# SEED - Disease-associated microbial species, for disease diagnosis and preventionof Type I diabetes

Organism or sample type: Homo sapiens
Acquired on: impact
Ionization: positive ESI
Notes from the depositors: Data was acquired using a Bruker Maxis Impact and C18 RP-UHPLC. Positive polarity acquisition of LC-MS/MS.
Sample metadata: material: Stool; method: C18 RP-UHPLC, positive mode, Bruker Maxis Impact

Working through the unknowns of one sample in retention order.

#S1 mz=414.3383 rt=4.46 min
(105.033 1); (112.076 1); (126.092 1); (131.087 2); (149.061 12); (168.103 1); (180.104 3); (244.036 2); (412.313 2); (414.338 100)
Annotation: Best ion formula, uncertain: C27H44NO2+. (p = 0.66).
Fragment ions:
- 414.338: precursor
- 180.104: C10H14NO2+
- 168.103: C9H14NO2+
- 149.061: C9H9O2+
- 131.087: C10H11+
- 126.092: C7H12NO+
- 112.076: C6H10NO+
Candidates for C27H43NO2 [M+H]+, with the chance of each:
- 21% Rubijervine, CC1CCC2C(C)C3C(CC4C5CC=C6CC(O)CCC6(C)C5CC(O)C43C)N2C1
- 79% something else

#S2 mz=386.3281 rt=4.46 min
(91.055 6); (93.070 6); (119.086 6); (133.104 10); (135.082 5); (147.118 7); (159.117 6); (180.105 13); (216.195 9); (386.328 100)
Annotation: Best ion formula, uncertain: C22H44NO4+. This scan alone may not settle the call. (p = 0.73).
Fragment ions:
- 386.328: precursor
- 180.105: C10H14NO2+
- 159.117: C12H15+
- 147.118: C11H15+
- 135.082: C9H11O+
- 119.086: C9H11+
- 93.070: C7H9+
- 91.055: C7H7+

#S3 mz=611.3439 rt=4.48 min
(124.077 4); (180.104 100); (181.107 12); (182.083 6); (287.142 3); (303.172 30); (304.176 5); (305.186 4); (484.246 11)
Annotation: C33H47N4O7+; most likely C33H46N4O7 as [M+H]+. No structure assigned. Class: Tetrapyrroles and derivatives. (p = 0.85).
Fragment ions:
- 484.246: C26H34N3O6+
- 303.172: C17H23N2O3+
- 182.083: C9H12NO3+
- 180.104: C10H14NO2+
- 124.077: C7H10NO+

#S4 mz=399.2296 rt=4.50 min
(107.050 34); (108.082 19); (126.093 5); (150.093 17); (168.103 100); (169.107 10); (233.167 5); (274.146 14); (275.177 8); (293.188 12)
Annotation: C23H31N2O4+; most likely C23H30N2O4 as [M+H]+. No structure assigned. (p = 0.85).
Fragment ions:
- 293.188: C16H25N2O3+
- 275.177: C16H23N2O2+
- 274.146: C16H20NO3+
- 233.167: C14H21N2O+
- 168.103: C9H14NO2+
- 150.093: C9H12NO+
- 126.093: C7H12NO+
- 108.082: C7H10N+
- 107.050: C7H7O+

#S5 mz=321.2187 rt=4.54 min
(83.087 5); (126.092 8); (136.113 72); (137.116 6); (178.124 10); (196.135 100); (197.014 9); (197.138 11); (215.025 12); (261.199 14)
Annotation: Best ion formula, uncertain: C18H29N2O3+. (p = 0.81).
Fragment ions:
- 261.199: C16H25N2O+
- 196.135: C11H18NO2+
- 178.124: C11H16NO+
- 136.113: C9H14N+
- 126.092: C7H12NO+
- 83.087: C6H11+

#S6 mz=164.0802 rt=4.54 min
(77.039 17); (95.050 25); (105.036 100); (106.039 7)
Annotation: Ion formula C10H11O2+; adduct and structure open. What was isolated is the M+1 isotope of that ion.

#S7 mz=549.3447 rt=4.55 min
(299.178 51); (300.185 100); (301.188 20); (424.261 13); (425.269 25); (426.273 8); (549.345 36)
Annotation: C32H45N4O4+; most likely C32H44N4O4 as [M+H]+. No structure assigned. This scan alone may not settle the call. (p = 0.89).
Fragment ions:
- 549.345: precursor
- 425.269: C25H35N3O3+•
- 424.261: C25H34N3O3+
- 300.185: C18H24N2O2+•
- 299.178: C18H23N2O2+

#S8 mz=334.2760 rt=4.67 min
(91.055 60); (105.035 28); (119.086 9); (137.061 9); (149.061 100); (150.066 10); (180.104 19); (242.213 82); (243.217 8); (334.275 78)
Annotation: C21H36NO2+; most likely C21H36NO2 as [M]+. No structure assigned. (p = 0.79).
Fragment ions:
- 334.275: precursor
- 242.213: C14H28NO2+
- 180.104: C10H14NO2+
- 149.061: C9H9O2+
- 137.061: C8H9O2+
- 119.086: C9H11+
- 105.035: C7H5O+
- 91.055: C7H7+

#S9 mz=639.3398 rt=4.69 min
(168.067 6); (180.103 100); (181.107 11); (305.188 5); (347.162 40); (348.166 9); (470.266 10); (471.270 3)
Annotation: C34H47N4O8+; most likely C34H46N4O8 as [M+H]+. No structure assigned. Class: Tetrapyrroles and derivatives. (p = 0.77).
Fragment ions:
- 347.162: C18H23N2O5+
- 305.188: C17H25N2O3+
- 180.103: C10H14NO2+
- 168.067: C8H10NO3+

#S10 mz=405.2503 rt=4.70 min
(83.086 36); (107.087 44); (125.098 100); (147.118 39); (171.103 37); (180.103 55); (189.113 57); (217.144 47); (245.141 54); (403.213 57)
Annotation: Best ion formula, uncertain: C20H37O8+.
Fragment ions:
- 245.141: C12H21O5+
- 217.144: C11H21O4+
- 189.113: C9H17O4+
- 171.103: C9H15O3+
- 147.118: C11H15+
- 125.098: C8H13O+
- 107.087: C8H11+
- 83.086: C6H11+

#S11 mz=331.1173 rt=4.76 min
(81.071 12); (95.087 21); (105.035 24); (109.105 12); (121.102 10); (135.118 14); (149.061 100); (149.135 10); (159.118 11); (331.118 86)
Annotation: Best ion formula, uncertain: C16H20NaO6+. (p = 0.55).
Fragment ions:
- 331.118: precursor
- 159.118: C12H15+
- 149.135: C11H17+
- 149.061: C9H9O2+
- 135.118: C10H15+
- 121.102: C9H13+
- 105.035: C7H5O+
- 95.087: C7H11+
- 81.071: C6H9+

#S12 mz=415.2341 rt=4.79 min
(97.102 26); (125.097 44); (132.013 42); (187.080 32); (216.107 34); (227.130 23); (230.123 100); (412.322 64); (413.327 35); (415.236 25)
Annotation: Ion formula C21H35O8+; adduct and structure open. This scan alone may not settle the call. Some main peaks are unassigned, so the spectrum may be mixed.

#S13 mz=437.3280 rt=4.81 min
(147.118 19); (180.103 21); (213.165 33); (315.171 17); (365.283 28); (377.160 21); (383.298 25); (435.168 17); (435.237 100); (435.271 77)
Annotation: Best ion formula, uncertain: C26H45O5+.

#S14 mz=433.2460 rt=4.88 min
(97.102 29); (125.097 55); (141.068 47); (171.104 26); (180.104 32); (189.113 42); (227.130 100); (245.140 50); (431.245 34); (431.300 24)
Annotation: Best ion formula, uncertain: C21H37O9+.
Fragment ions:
- 245.140: C12H21O5+
- 227.130: C12H19O4+
- 189.113: C9H17O4+
- 125.097: C8H13O+
- 97.102: C7H13+

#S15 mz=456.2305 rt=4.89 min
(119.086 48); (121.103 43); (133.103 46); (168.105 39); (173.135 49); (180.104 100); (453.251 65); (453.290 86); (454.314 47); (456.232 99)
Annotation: By mass alone: 133.103 C10H13+.

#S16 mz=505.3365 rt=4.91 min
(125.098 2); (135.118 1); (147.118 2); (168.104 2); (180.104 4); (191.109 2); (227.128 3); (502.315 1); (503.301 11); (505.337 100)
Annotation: By mass alone: 147.118 C11H15+, 135.118 C10H15+, 125.098 C8H13O+.

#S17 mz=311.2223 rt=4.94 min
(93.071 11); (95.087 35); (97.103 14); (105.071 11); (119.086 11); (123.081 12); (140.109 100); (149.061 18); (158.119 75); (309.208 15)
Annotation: Best ion formula, uncertain: C18H31O4+. Some main peaks are unassigned, so the spectrum may be mixed.

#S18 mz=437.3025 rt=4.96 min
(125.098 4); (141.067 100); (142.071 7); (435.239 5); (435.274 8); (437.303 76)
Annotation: Tentative formulas, best first: C24H41N2O5+ (74% of fragment height).

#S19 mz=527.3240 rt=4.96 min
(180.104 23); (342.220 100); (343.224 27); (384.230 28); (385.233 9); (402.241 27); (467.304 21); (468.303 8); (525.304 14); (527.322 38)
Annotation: C29H43N4O5+; most likely C29H42N4O5 as [M+H]+. No structure assigned. (p = 0.71).
Fragment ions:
- 527.322: precursor
- 467.304: C27H39N4O3+
- 402.241: C22H32N3O4+
- 384.230: C22H30N3O3+
- 342.220: C20H28N3O2+
- 180.104: C10H14NO2+

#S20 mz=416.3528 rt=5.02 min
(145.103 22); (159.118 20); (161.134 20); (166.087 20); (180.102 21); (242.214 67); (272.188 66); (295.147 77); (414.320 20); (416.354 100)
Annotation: Ion formula C27H46NO2+; adduct and structure open. This scan alone may not settle the call. (p = 0.95).
Fragment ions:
- 416.354: precursor
- 242.214: C14H28NO2+
- 180.102: C10H14NO2+
- 166.087: C9H12NO2+
- 161.134: C12H17+
- 159.118: C12H15+
- 145.103: C11H13+

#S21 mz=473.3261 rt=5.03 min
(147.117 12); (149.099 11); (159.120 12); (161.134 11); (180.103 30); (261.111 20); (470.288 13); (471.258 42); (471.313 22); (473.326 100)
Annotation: By mass alone: 161.134 C12H17+.

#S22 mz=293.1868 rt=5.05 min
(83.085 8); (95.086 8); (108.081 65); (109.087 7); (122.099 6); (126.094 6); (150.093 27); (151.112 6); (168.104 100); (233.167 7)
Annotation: By mass alone: 150.093 C9H12NO+, 108.081 C7H10N+, 95.086 C7H11+. Tentative formulas, best first: C16H25N2O3+ (77% of fragment height).

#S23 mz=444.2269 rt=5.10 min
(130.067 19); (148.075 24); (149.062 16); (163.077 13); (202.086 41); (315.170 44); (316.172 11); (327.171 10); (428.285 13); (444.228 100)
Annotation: Best ion formula, uncertain: C25H31N3NaO3+. This ion alone may not settle the call. (p = 0.74).
Fragment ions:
- 444.228: precursor
- 315.170: C16H24N2NaO3+
- 202.086: C10H13NNaO2+
- 163.077: C10H11O2+
- 149.062: C9H9O2+
- 148.075: C7H11NNaO+
- 130.067: C9H8N+

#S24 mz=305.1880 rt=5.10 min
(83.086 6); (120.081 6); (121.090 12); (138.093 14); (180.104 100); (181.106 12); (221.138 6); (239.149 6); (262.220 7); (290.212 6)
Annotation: C17H25N2O3+; most likely C17H24N2O3 as [M+H]+. No structure assigned. (p = 0.76).
Fragment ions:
- 180.104: C10H14NO2+
- 138.093: C8H12NO+
- 121.090: C8H11N+•
- 120.081: C8H10N+
- 83.086: C6H11+

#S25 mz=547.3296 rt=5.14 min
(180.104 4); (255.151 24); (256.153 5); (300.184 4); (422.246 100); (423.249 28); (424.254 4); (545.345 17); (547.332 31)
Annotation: C32H43N4O4+; most likely C32H42N4O4 as [M+H]+. No structure assigned. Class: Tetrapyrroles and derivatives. (p = 0.79).
Fragment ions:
- 547.332: precursor
- 422.246: C25H32N3O3+
- 255.151: C16H19N2O+
- 180.104: C10H14NO2+

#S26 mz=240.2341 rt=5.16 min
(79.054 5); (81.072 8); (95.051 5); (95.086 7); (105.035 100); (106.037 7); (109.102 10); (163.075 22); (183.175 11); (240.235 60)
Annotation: Best ion formula, uncertain: C15H30NO+. This scan alone may not settle the call.

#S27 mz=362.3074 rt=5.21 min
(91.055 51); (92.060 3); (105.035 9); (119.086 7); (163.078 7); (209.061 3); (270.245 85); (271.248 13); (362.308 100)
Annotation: [M]+ of C23H40NO2; a weak lead is C[N+](C)(CCCCCCCCCCCCCC(=O)O)Cc1ccccc1 or something close to it. (p = 0.57).
Fragment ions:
- 362.308: precursor
- 270.245: C16H32NO2+
- 163.078: C10H11O2+
- 119.086: C9H11+
- 105.035: C7H5O+
- 91.055: C7H7+
Candidates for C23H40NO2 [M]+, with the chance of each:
- 57% C[N+](C)(CCCCCCCCCCCCCC(=O)O)Cc1ccccc1
- 3% Benzyl-(1-ethoxycarbonyl-undecyl)-dimethyl-ammonium, CCCCCCCCCCC(C(=O)OCC)[N+](C)(C)Cc1ccccc1
- 40% something else

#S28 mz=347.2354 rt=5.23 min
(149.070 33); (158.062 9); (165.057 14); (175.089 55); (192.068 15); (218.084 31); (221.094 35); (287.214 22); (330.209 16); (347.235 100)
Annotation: C20H31N2O3+; most likely C20H30N2O3 as [M+H]+. No structure assigned. (p = 0.89).
Fragment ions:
- 347.235: precursor
- 330.209: C20H28NO3+
- 287.214: C18H27N2O+
- 221.094: C11H13N2O3+
- 218.084: C12H12NO3+
- 192.068: C10H10NO3+
- 175.089: C10H11N2O+
- 165.057: C9H9O3+
- 158.062: C10H8NO+

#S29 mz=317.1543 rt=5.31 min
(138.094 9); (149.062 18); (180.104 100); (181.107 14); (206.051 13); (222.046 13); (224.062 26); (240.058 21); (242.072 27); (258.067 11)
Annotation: Best ion formula, uncertain: C17H21N2O4+. This scan alone may not settle the call. (p = 0.65).
Fragment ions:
- 242.072: C13H10N2O3+•
- 180.104: C10H14NO2+
- 149.062: C9H9O2+

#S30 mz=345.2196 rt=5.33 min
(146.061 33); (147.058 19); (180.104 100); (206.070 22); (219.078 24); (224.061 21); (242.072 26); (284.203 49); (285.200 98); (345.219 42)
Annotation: C20H29N2O3+; most likely C20H28N2O3 as [M+H]+. No structure assigned. This scan alone may not settle the call. (p = 0.80).
Fragment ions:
- 345.219: precursor
- 285.200: C18H25N2O+
- 284.203: C19H26NO+
- 219.078: C11H11N2O3+
- 206.070: C10H10N2O3+•
- 180.104: C10H14NO2+
- 146.061: C9H8NO+

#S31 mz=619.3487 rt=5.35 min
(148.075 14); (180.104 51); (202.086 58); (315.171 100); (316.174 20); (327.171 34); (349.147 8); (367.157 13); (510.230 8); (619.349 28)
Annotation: [M+Na]+ of C33H48N4O6, probably Stercobilinogen, CCC1C(=O)NC(Cc2[nH]c(Cc3[nH]c(CC4NC(=O)C(C)C4CC)c(C)c3CCC(=O)O)c(CCC(=O)O)c2C)C1C. Class: Tetrapyrroles and derivatives. (p = 0.72).
Fragment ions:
- 619.349: precursor
- 349.147: C22H21O4+
- 202.086: C10H13NNaO2+
- 180.104: C10H14NO2+
- 148.075: C7H11NNaO+
Candidates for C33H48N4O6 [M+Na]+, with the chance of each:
- 72% Stercobilinogen, CCC1C(=O)NC(Cc2[nH]c(Cc3[nH]c(CC4NC(=O)C(C)C4CC)c(C)c3CCC(=O)O)c(CCC(=O)O)c2C)C1C
- 28% something else

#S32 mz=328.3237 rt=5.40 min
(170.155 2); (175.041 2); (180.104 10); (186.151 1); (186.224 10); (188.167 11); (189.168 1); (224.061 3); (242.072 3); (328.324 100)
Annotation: Tentative formulas, best first: C20H42NO2+ (64% of fragment height). If right, neutral C20H41NO2, [M+H]+. If C20H42NO2+: peaks explained: 188.167 C10H22NO2+, 186.224 C12H28N+, 186.151 C10H20NO2+, 170.155 C10H20NO+.

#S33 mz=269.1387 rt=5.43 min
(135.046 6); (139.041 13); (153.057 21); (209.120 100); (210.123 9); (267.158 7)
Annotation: [M+H]+ of C14H20O5; best candidate, uncertain: CCCCCc1oc(CCC(=O)O)c(C(=O)O)c1C. (p = 0.61).
Fragment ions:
- 209.120: C12H17O3+
- 153.057: C8H9O3+
- 139.041: C7H7O3+
- 135.046: C8H7O2+
Candidates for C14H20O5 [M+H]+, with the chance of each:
- 61% CCCCCc1oc(CCC(=O)O)c(C(=O)O)c1C
- 39% something else

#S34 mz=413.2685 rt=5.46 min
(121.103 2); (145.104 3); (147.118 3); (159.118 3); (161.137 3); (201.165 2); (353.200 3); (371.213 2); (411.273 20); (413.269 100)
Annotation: Ion formula C24H38NaO4+; adduct and structure open. This ion alone may not settle the call.
